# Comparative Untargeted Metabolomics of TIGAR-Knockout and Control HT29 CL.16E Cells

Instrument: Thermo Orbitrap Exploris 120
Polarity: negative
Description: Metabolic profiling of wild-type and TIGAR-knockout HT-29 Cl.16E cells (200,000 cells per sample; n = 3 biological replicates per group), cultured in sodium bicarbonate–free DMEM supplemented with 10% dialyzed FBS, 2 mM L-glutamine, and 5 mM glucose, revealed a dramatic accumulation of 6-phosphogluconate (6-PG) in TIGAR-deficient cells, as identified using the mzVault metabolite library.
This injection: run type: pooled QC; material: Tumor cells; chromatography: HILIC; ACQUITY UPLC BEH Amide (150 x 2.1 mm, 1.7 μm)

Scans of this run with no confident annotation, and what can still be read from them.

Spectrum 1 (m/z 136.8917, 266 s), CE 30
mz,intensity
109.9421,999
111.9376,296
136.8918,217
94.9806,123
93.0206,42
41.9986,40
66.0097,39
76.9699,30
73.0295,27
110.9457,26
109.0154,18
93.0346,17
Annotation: Reads as inorganic or metal-containing ion. Estimated probability 0.80. The spectrum may be mixed.

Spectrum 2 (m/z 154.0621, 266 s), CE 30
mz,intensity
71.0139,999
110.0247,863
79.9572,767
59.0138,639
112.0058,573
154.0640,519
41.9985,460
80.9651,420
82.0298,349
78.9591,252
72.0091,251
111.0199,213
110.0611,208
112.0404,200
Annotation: Fragments with one fitting formula: 112.0404 C5H6NO2-, 111.0199 C4H3N2O2-, 110.0611 C6H8NO-, 110.0247 C5H4NO2-, 82.0298 C4H4NO-, 72.0091 C2H2NO2-, 71.0139 C3H3O2-, 59.0138 C2H3O2-. Formula: undetermined. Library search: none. The spectrum may be mixed.

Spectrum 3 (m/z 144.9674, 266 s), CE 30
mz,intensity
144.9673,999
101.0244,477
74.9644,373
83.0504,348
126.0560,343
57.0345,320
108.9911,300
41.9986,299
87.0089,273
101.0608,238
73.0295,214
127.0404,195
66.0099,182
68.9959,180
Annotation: Ion formula probably C3HClF3O-. A better scan would help confirm this. The spectrum may be mixed.

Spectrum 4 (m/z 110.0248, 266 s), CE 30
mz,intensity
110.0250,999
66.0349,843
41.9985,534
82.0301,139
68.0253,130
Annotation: Ion C5H4NO2-, likely [M-H]- of C5H5NO2; structure open. Estimated probability 0.88. The spectrum may be mixed.
Structure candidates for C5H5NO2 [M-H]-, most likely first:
13% 2,3-Dihydroxypyridine, Oc1cccnc1O
9% 2,5-Dihydroxypyridine, Oc1ccc(O)nc1
9% Pyrrole-2-carboxylic acid, O=C(O)c1ccc[nH]1
3% Pyrrole-3-carboxylic acid, O=C(O)c1cc[nH]c1
66% none of these
Peaks:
110.0250 precursor
82.0301 C4H4NO- (loss of CO)
66.0349 C4H4N- (loss of CO2)
41.9985 CNO- (loss of C4H4O)

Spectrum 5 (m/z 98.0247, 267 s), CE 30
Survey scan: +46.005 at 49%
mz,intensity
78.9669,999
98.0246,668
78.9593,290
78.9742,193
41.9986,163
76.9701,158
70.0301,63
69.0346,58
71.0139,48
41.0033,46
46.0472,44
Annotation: Ion formula probably C4H4NO2-.

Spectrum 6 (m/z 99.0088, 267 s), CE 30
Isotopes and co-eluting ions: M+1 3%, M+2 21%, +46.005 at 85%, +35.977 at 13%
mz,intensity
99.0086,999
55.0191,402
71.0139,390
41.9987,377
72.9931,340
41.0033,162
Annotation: Ion C4H3O3-, likely [M-H]- of C4H4O3; structure open. Estimated probability 0.87.
Structure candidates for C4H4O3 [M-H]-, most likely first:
20% Succinic anhydride, O=C1CCC(=O)O1
12% 2-hydroxybut-3-ynoic acid, C#CC(O)C(=O)O
68% none of these
Peaks:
99.0086 precursor
72.9931 C2HO3- (loss of C2H2)
71.0139 C3H3O2- (loss of CO)
55.0191 C3H3O- (loss of CO2)
41.0033 C2HO- (loss of C2H2O2)

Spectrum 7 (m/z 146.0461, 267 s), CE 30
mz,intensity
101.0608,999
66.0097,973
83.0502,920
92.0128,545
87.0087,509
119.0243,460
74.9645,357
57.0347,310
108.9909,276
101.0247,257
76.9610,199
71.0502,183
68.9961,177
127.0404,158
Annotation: Composition C5H8NO4-; not identified further. The spectrum may be mixed.

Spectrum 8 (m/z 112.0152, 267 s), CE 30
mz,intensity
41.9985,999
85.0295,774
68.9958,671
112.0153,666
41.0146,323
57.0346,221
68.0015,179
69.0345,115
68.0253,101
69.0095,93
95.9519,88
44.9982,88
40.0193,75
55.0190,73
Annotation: Ion C3H2N3O2-, likely [M-H]- of C3H3N3O2; structure open. The spectrum may be mixed.

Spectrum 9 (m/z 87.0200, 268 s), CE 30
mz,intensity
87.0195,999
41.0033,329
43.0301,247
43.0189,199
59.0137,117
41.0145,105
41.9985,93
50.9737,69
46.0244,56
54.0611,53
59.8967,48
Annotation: Composition C2H3N2O2-; not identified further. The spectrum may be mixed.

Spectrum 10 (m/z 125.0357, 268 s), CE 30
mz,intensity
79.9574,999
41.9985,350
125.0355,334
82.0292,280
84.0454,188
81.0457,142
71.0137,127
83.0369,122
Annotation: Fragments with one fitting formula: 81.0457 C4H5N2-, 71.0137 C3H3O2-. Formula: undetermined. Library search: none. The spectrum may be mixed.

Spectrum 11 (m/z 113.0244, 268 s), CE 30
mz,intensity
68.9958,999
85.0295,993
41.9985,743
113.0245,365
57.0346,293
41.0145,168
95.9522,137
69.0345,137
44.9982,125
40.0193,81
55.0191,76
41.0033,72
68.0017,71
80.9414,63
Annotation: Composition C5H5O3-; not identified further. The spectrum may be mixed.

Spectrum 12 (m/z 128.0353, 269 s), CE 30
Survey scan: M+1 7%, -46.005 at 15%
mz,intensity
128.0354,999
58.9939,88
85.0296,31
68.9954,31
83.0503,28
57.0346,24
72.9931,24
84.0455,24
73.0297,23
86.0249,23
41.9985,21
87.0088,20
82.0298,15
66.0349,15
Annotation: Composition C5H6NO3-; not identified further. Estimated probability 0.99.
Peaks:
128.0354 precursor
87.0088 C3H3O3- (loss of C2H3N)
86.0249 C3H4NO2- (loss of C2H2O)
85.0296 C4H5O2- (loss of HNCO)
84.0455 C4H6NO- (loss of CO2)
82.0298 C4H4NO- (loss of CH2O2)
73.0297 C3H5O2- (loss of C2HNO)
72.9931 C2HO3- (loss of C3H5N)
66.0349 C4H4N- (loss of CH2O3)
57.0346 C3H5O- (loss of C2HNO2)
41.9985 CNO- (loss of C4H6O2)

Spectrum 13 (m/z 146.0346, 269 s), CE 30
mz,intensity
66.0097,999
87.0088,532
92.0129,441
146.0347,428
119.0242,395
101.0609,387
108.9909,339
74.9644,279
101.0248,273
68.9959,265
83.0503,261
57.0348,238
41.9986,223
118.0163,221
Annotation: Precursor loses HCN to 119.0242. Fragments with one fitting formula: 101.0248 C4H5O3-, 87.0088 C3H3O3-, 83.0503 C5H7O-. Formula: undetermined. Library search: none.

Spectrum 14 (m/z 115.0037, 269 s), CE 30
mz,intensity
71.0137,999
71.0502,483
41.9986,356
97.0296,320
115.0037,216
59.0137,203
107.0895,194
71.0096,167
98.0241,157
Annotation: Composition C4H3O4-; not identified further. The spectrum may be mixed.

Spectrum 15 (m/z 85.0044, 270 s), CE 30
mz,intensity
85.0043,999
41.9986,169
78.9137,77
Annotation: Composition C2HN2O2-; not identified further. A better scan would help confirm this. Estimated probability 0.90. The spectrum may be mixed.
Peaks:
85.0043 precursor
41.9986 CNO- (loss of HNCO)
